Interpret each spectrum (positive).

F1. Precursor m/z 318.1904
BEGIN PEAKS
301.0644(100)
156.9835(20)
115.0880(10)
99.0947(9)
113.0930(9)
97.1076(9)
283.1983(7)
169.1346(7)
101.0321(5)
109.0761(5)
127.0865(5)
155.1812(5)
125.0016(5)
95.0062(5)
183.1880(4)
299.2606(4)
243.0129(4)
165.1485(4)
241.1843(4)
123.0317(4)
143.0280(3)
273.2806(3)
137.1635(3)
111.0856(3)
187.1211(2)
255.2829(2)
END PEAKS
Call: The ion is C15H28NO6+. This scan alone may not settle the call. Much of the strong signal is not assigned to this ion. RT 0.1 min.

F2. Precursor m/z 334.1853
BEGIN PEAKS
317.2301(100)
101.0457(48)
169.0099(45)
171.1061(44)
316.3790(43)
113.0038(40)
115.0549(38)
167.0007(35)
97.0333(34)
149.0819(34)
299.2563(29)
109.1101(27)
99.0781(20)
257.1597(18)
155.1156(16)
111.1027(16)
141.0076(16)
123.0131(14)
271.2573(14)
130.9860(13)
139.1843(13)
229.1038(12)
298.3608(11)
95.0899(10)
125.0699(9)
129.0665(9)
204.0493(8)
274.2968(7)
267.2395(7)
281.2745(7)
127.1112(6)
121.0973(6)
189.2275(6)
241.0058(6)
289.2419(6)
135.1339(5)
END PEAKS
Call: Fragments with one fitting formula: 149.0819 C7H9N4+, 127.1112 C8H15O+, 121.0973 C4H13N2O2+. RT 0.3 min.

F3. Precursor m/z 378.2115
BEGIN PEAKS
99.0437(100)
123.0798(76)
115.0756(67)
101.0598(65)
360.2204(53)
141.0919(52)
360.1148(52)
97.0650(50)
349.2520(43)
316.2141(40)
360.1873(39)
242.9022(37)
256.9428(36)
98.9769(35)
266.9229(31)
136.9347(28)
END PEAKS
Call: Ion formula probably C17H32NO8+. The call may need more than this one scan. RT 0.3 min.

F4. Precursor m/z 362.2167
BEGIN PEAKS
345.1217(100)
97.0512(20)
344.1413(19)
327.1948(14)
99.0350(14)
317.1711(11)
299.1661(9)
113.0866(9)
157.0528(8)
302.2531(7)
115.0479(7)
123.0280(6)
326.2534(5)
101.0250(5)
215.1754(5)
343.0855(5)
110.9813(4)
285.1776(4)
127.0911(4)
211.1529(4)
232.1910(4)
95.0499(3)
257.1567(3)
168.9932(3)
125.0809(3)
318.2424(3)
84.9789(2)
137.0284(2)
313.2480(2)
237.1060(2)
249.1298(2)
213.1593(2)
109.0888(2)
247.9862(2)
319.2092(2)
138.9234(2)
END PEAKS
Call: The ion is C17H32NO7+. This scan alone may not settle the call. Much of the strong signal is not assigned to this ion. RT 0.4 min.

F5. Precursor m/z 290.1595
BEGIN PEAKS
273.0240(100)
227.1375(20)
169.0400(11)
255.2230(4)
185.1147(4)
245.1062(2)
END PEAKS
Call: The ion is C13H24NO6+. This scan alone may not settle the call. Much of the strong signal is not assigned to this ion. RT 0.4 min.

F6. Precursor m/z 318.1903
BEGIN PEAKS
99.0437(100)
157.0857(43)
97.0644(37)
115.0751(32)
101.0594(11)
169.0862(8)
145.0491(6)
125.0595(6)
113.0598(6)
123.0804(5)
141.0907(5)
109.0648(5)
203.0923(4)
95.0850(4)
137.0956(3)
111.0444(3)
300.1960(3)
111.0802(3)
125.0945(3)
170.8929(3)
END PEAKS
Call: Likely formula C15H24O6 ([M+NH4]+, ion C15H28NO6+). RT 0.5 min.
Fragment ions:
  m/z 97.0644 C6H9O+
  m/z 99.0437 C5H7O2+
  m/z 101.0594 C5H9O2+
  m/z 109.0648 C7H9O+
  m/z 113.0598 C6H9O2+
  m/z 115.0751 C6H11O2+
  m/z 123.0804 C8H11O+ (loss of C7H17NO5)
  m/z 125.0595 C7H9O2+ (loss of C8H19NO4)
  m/z 141.0907 C8H13O2+ (loss of C7H15NO4)
  m/z 145.0491 C6H9O4+ (loss of C9H19NO2)
  m/z 157.0857 C8H13O3+ (loss of C7H15NO3)
  m/z 169.0862 C9H13O3+ (loss of C6H15NO3)
Ranked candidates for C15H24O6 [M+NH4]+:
  CC=COC1C(C2COC(C)(C)O2)OC2OC(C)(C)OC21: 0.11
  something else: 0.89

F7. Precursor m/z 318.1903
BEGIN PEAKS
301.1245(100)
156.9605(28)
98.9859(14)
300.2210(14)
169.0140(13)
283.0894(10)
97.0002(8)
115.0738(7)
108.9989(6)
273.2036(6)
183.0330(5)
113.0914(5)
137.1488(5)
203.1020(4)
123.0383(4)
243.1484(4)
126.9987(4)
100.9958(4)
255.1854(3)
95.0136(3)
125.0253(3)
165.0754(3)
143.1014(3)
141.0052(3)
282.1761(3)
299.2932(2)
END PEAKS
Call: The ion is C15H28NO6+. This scan alone may not settle the call. Much of the strong signal is not assigned to this ion. RT 0.5 min.

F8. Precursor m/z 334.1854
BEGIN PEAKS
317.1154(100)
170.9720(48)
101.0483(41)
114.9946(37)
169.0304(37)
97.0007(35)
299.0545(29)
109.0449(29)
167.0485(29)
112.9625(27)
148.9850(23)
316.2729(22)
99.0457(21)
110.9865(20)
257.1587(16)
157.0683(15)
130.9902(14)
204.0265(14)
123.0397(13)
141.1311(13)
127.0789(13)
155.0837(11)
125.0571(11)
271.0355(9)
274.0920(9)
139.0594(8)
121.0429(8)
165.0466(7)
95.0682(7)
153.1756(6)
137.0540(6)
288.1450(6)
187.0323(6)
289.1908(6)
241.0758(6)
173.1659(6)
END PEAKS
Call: Ion formula probably C15H28NO7+. This scan alone may not settle the call. Much of the strong signal is not assigned to this ion. RT 0.7 min.

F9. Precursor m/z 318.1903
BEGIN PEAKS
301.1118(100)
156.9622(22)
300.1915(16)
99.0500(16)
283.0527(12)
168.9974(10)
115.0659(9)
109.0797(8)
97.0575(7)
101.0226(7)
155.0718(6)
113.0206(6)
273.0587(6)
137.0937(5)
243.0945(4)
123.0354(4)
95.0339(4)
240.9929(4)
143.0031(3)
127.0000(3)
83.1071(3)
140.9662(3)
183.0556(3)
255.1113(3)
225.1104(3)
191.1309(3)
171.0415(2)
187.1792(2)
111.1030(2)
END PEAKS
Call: The ion is C15H28NO6+. This scan alone may not settle the call. Much of the strong signal is not assigned to this ion. RT 0.7 min.

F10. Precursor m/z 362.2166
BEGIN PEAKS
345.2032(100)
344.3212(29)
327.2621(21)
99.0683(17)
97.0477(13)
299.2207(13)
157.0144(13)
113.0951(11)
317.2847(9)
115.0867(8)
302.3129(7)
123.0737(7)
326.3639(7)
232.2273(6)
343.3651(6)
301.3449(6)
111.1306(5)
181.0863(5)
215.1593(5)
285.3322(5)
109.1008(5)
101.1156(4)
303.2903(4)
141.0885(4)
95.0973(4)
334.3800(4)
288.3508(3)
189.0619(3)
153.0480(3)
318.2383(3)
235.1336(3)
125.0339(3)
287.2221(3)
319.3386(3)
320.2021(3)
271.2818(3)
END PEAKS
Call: The ion is C17H32NO7+. This scan alone may not settle the call. Much of the strong signal is not assigned to this ion. RT 0.8 min.

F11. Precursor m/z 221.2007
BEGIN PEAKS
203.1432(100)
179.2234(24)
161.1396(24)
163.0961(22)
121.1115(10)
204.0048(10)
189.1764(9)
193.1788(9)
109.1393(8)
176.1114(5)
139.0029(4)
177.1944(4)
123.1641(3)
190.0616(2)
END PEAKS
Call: Unassigned. RT 0.8 min.

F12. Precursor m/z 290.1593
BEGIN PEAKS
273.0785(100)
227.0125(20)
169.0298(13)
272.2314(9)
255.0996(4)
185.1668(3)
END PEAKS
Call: The ion is C13H24NO6+. This scan alone may not settle the call. Much of the strong signal is not assigned to this ion. RT 0.8 min.

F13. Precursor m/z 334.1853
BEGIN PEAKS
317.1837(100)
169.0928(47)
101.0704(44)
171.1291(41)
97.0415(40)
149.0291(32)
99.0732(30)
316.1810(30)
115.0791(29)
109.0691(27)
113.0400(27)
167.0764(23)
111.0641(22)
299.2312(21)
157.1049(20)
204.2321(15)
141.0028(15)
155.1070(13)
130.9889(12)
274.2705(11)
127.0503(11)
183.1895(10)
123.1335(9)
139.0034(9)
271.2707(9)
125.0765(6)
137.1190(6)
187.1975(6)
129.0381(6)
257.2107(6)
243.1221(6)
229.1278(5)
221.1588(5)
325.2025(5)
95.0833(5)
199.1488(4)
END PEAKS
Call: Fragments with one fitting formula: 155.1070 C9H15O2+, 127.0503 C5H7N2O2+, 101.0704 C4H9N2O+. RT 0.9 min.

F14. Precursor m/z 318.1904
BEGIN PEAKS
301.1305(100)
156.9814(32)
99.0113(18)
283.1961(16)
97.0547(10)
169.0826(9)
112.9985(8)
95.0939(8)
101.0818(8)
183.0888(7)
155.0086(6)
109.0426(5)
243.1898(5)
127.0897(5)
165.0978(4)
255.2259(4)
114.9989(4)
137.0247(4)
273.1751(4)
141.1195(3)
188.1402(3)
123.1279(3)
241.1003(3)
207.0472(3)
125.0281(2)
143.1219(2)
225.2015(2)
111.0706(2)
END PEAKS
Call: The ion is C15H28NO6+. This scan alone may not settle the call. Much of the strong signal is not assigned to this ion. RT 0.9 min.

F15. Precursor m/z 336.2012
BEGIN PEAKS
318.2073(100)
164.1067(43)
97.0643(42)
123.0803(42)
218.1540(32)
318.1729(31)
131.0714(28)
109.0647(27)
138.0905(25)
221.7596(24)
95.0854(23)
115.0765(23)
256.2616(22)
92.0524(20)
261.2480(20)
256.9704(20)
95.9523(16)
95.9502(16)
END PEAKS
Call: Ion formula probably C15H30NO7+. This ion alone may not settle the call. RT 0.9 min.

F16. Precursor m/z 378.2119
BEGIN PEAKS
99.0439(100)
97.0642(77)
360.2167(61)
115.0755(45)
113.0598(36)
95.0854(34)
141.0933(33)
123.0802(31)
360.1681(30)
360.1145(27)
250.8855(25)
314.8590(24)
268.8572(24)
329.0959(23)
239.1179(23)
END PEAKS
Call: Fragments with one fitting formula: 123.0802 C8H11O+, 115.0755 C6H11O2+, 113.0598 C6H9O2+, 99.0439 C5H7O2+, 97.0642 C6H9O+, 95.0854 C7H11+. RT 1.0 min.

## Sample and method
Acquired on: LTQ Velos ETD
Method: LC-MS/MS lipidomics positive mode
Run type: pooled QC
Title: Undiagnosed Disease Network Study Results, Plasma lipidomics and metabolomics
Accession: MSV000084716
